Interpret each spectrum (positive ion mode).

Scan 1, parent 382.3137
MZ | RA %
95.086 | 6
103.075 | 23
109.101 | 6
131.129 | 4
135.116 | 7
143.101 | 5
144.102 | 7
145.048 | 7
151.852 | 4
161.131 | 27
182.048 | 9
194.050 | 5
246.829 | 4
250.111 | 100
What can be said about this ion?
Small ions: 161.131 C12H17+, 144.102 C7H14NO2+, 135.116 C10H15+, 109.101 C8H13+, 103.075 C5H11O2+, 95.086 C7H11+. No formula scored well. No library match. RT 288 s.

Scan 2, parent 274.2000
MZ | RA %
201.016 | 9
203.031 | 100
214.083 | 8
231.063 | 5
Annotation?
Tentative composition C14H28NO4+. A better scan would help confirm this. Much of the strong signal is not assigned to this ion. RT 306 s.

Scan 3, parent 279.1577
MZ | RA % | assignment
95.085 | 15 | C7H11+
99.080 | 13 | C6H11O+
109.100 | 11 | 
112.864 | 7 | 
121.100 | 15 | C9H13+
123.080 | 13 | C8H11O+
135.116 | 24 | C10H15+
141.091 | 10 | C8H13O2+
147.080 | 10 | C10H11O+
149.023 | 100 | C8H5O3+
151.111 | 78 | C10H15O+
163.111 | 71 | C11H15O+
177.128 | 7 | 
195.928 | 7 | 
201.045 | 10 | 
233.188 | 10 | 
261.181 | 22 | 
261.218 | 14 | 
What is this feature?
Likely formula C16H22O4 ([M+H]+, ion C16H23O4+). (p = 0.77). RT 317 s.
Candidates for C16H22O4 [M+H]+, with the chance of each: Dibutyl phthalate, CCCCOC(=O)c1ccccc1C(=O)OCCCC: 0.07; Octyl hydrogen phthalate, CCCCCCCCOC(=O)c1ccccc1C(=O)O: 0.03; none of these: 0.90

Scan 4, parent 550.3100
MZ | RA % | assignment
104.107 | 37 | C5H14NO+
184.072 | 100 | C5H15NO4P+
221.083 | 3 | 
532.300 | 8 | C26H47NO8P+ (loss of H2O)
550.312 | 30 | precursor
Best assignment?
A weak lead: LPC 18:3;O2, C26H48NO9P, [M+H]+. (p = 0.77). RT 325 s.

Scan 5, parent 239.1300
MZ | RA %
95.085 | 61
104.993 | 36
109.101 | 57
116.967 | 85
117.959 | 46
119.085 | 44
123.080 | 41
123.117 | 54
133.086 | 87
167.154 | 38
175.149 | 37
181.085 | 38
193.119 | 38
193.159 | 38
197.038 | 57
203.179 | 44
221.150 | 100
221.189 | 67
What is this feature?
Small ions: 133.086 C6H13O3+, 123.117 C9H15+, 119.085 C9H11+, 109.101 C8H13+, 95.085 C7H11+. No formula scored well. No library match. RT 339 s.

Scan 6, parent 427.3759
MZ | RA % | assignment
101.059 | 51 | C5H9O2+
111.044 | 100 | C6H7O2+
129.054 | 54 | C6H9O3+
146.817 | 4 | 
157.035 | 3 | 
167.850 | 3 | 
169.903 | 4 | 
195.178 | 4 | 
213.959 | 3 | 
239.842 | 4 | 
269.211 | 4 | 
Identity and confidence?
Likely formula C26H50O4 ([M+H]+, ion C26H51O4+). (p = 0.99). RT 355 s.
Candidates for C26H50O4 [M+H]+, with the chance of each: bis(8-methylnonyl) hexanedioate, CC(C)CCCCCCCOC(=O)CCCCC(=O)OCCCCCCCC(C)C: 0.21; didecyl hexanedioate, CCCCCCCCCCOC(=O)CCCCC(=O)OCCCCCCCCCC: 0.08; bis(5-methyl-2-propan-2-ylhexyl) hexanedioate, CC(C)CCC(COC(=O)CCCCC(=O)OCC(CCC(C)C)C(C)C)C(C)C: 0.03; none of these: 0.68

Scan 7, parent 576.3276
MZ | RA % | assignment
104.107 | 48 | C5H14NO+
184.072 | 100 | C5H15NO4P+
396.178 | 2 | 
436.208 | 2 | 
558.315 | 10 | C28H49NO8P+ (loss of H2O)
576.326 | 12 | precursor
Best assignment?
Likely formula C28H50NO9P ([M+H]+, ion C28H51NO9P+). (p = 0.95). RT 371 s.

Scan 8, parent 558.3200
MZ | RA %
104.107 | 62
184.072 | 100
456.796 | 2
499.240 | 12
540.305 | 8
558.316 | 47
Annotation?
Small ions: 104.107 C5H14NO+. Tentative formulas, best first: C35H44NO5+ 0.48. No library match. RT 411 s.

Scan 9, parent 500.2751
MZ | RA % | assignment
105.070 | 9 | C8H9+
107.085 | 10 | C8H11+
117.069 | 11 | C9H9+
119.085 | 12 | C9H11+
121.101 | 9 | C9H13+
129.054 | 20 | C6H9O3+
131.085 | 22 | C10H11+
133.100 | 10 | C10H13+
135.080 | 9 | C9H11O+
145.101 | 13 | C11H13+
159.116 | 10 | C12H15+
173.131 | 11 | C13H17+
201.163 | 29 | C15H21+
243.210 | 22 | C18H27+
267.209 | 35 | C20H27+
285.220 | 41 | C20H29O+
328.263 | 13 | C22H34NO+
359.256 | 100 | C23H35O3+
Which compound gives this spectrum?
Likely formula C25H42NO7P ([M+H]+, ion C25H43NO7P+). Likely class: Glycerophospholipids. (p = 0.94). RT 420 s.

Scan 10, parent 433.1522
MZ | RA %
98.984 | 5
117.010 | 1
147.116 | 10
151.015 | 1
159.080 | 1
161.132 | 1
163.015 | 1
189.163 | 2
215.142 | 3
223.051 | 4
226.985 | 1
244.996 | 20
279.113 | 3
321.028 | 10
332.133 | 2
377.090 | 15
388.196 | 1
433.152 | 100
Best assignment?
Neutral losses: C4H8 to 377.090. Small ions: 161.132 C12H17+, 147.116 C11H15+. No formula scored well. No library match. RT 432 s.

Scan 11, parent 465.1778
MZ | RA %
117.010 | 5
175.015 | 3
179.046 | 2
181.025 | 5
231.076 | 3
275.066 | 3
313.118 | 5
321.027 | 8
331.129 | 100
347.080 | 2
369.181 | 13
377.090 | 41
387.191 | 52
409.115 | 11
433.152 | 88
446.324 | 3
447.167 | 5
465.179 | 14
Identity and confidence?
Neutral losses: CH4O to 433.152, C4H8 to 409.115. Tentative formulas, best first: C20H35O8P2+ 0.54. If right, neutral C20H34O8P2, [M+H]+. If C20H35O8P2+: peaks explained: 447.167 C20H33O7P2+, 433.152 C19H31O7P2+, 409.115 C16H27O8P2+, 377.090 C15H23O7P2+, 369.181 C19H30O5P+, 321.027 C11H15O7P2+, 313.118 C15H22O5P+, 181.025 C5H10O5P+. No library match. RT 443 s.

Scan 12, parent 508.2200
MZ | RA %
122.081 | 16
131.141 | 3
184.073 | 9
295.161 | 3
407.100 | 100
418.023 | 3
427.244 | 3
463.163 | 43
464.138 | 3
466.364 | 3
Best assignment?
Neutral losses: C2H7N to 463.163. Small ions: 122.081 C4H12NO3+. No formula scored well. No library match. RT 452 s.

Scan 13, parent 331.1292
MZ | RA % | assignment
98.984 | 5 | H4O4P+
101.059 | 7 | C5H9O2+
175.015 | 72 | C6H8O4P+
181.025 | 2 | 
227.046 | 7 | C10H12O4P+
231.077 | 21 | C10H16O4P+
275.067 | 20 | C11H16O6P+ (loss of C4H8)
331.129 | 100 | precursor
What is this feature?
Tentative composition C15H24O6P+. (p = 0.50). RT 485 s.
Candidates for C15H23O6P [M+H]+, with the chance of each: CCCCOP(=O)(OCC1(CO)COC1)Oc1ccccc1 (in silico): 0.15; none of these: 0.85

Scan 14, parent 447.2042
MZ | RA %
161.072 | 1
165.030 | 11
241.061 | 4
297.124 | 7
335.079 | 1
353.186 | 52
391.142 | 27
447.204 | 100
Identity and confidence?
Neutral losses: C4H8 to 391.142. Tentative formulas, best first: C21H37O6P2+ 0.13. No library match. RT 502 s.

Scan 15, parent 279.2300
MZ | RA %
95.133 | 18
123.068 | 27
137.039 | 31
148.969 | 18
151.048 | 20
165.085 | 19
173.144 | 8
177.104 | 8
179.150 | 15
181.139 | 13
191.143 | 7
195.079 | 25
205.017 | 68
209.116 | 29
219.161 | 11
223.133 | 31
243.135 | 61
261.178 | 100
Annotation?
Composition C18H31O2+; not identified further. A better scan would help confirm this. Much of the strong signal is not assigned to this ion. RT 538 s.

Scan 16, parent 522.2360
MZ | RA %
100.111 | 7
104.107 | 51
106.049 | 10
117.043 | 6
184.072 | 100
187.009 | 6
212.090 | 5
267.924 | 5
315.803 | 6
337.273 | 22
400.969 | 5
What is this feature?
Small ions: 106.049 C3H8NO3+, 104.107 C5H14NO+. No formula scored well. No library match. RT 556 s.

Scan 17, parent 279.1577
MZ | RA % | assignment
95.085 | 28 | C7H11+
109.101 | 20 | C8H13+
121.101 | 14 | C9H13+
123.080 | 6 | C8H11O+
123.116 | 12 | C9H15+
127.112 | 6 | C8H15O+
133.101 | 7 | C10H13+
135.117 | 9 | C10H15+
137.096 | 6 | C9H13O+
137.132 | 7 | C10H17+
147.116 | 14 | C11H15+
149.023 | 100 | C8H5O3+
149.133 | 9 | C11H17+
165.127 | 12 | C11H17O+
201.045 | 10 | 
205.158 | 7 | C14H21O+ (loss of C2H2O3)
243.209 | 8 | 
261.220 | 18 | 
Which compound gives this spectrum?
Likely formula C16H22O4 ([M+H]+, ion C16H23O4+). Likely class: Benzene and substituted derivatives. (p = 0.95). RT 612 s.
Candidates for C16H22O4 [M+H]+, with the chance of each: Dibutyl phthalate, CCCCOC(=O)c1ccccc1C(=O)OCCCC: 0.30; Diisobutyl phthalate, CC(C)COC(=O)c1ccccc1C(=O)OCC(C)C: 0.10; MEHP, CCCCC(CC)COC(=O)c1ccccc1C(=O)O: 0.04; none of these: 0.56

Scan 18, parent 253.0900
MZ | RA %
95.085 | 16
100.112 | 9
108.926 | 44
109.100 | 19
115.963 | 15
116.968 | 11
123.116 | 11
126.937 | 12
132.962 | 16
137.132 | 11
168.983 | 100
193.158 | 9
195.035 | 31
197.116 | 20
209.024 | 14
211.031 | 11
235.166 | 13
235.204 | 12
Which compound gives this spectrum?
Small ions: 123.116 C9H15+, 109.100 C8H13+, 95.085 C7H11+. No formula scored well. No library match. RT 648 s.

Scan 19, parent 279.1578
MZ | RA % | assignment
95.085 | 6 | C7H11+
109.101 | 5 | C8H13+
121.100 | 3 | 
123.116 | 3 | 
137.095 | 2 | 
147.116 | 2 | 
149.023 | 100 | C8H5O3+
149.133 | 3 | 
261.219 | 7 | 
What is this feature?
Likely formula C16H22O4 ([M+H]+, ion C16H23O4+). (p = 0.96). RT 673 s.
Candidates for C16H22O4 [M+H]+, with the chance of each: Dibutyl phthalate, CCCCOC(=O)c1ccccc1C(=O)OCCCC: 0.30; Diisobutyl phthalate, CC(C)COC(=O)c1ccccc1C(=O)OCC(C)C: 0.07; MEHP, CCCCC(CC)COC(=O)c1ccccc1C(=O)O: 0.05; none of these: 0.58

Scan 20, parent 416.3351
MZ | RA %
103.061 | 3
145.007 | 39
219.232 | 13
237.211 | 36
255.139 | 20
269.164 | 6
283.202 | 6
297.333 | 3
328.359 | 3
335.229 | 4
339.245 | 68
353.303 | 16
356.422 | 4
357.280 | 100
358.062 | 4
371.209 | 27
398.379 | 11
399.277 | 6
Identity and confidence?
Tentative composition C23H46NO5+. A better scan would help confirm this. Much of the strong signal is not assigned to this ion. RT 678 s.

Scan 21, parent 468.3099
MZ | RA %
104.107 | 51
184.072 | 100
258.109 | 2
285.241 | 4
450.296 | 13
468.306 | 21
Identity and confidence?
Tentative formulas, best first: C29H42NO4+ 0.56; C26H46NO4S+ 0.20. If right, neutral C29H41NO4, [M+H]+. If C29H42NO4+: assigned ions: 285.241 C17H33O3+, 104.107 C5H14NO+. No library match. RT 680 s.

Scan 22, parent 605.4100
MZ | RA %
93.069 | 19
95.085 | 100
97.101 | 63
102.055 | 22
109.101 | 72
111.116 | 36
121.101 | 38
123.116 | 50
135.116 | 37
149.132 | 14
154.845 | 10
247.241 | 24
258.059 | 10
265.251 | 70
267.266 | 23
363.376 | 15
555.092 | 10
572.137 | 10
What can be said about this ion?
Small ions: 149.132 C11H17+, 135.116 C10H15+, 123.116 C9H15+, 121.101 C9H13+, 111.116 C8H15+, 109.101 C8H13+, 102.055 C4H8NO2+, 97.101 C7H13+, 95.085 C7H11+, 93.069 C7H9+. No formula scored well. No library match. RT 684 s.

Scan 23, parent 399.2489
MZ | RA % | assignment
98.984 | 49 | H4O4P+
101.059 | 22 | C5H9O2+
101.096 | 41 | C6H13O+
111.044 | 33 | C6H7O2+
125.000 | 13 | C2H6O4P+
129.054 | 11 | C6H9O3+
143.009 | 58 | C2H8O5P+
143.831 | 4 | 
149.012 | 4 | 
191.098 | 4 | 
199.072 | 100 | C6H16O5P+
214.007 | 5 | 
296.293 | 11 | 
299.160 | 9 | C12H28O6P+
375.153 | 6 | 
Annotation?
[M+H]+ of C18H39O7P; probably Tri(butoxyethyl)phosphate, CCCCOCCOP(=O)(OCCOCCCC)OCCOCCCC or a near isomer. (p = 0.86). RT 693 s.
Candidates for C18H39O7P [M+H]+, with the chance of each: Tri(butoxyethyl)phosphate, CCCCOCCOP(=O)(OCCOCCCC)OCCOCCCC: 0.44; none of these: 0.56

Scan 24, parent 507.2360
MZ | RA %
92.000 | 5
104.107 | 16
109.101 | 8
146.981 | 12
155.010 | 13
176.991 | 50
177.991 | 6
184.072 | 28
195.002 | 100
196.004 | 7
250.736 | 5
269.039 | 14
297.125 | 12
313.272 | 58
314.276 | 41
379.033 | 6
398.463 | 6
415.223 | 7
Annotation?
Small ions: 109.101 C8H13+, 104.107 C5H14NO+. No formula scored well. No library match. RT 746 s.

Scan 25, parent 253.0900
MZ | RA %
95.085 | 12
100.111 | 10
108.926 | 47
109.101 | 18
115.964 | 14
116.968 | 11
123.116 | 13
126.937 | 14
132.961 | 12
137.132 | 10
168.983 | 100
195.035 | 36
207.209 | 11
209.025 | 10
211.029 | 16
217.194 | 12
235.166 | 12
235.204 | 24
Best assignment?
Small ions: 123.116 C9H15+, 109.101 C8H13+, 95.085 C7H11+. No formula scored well. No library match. RT 765 s.

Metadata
Organism: Mus musculus
Mass spectrometer: LTQ Orbitrap Velos
Preparation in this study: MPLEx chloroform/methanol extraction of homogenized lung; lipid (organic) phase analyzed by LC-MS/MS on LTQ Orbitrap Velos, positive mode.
Time: 1 days
Material: lung
Method: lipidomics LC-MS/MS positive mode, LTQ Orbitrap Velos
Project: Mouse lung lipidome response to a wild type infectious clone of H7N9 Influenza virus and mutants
Keywords: omics, lipidomics, H7N9
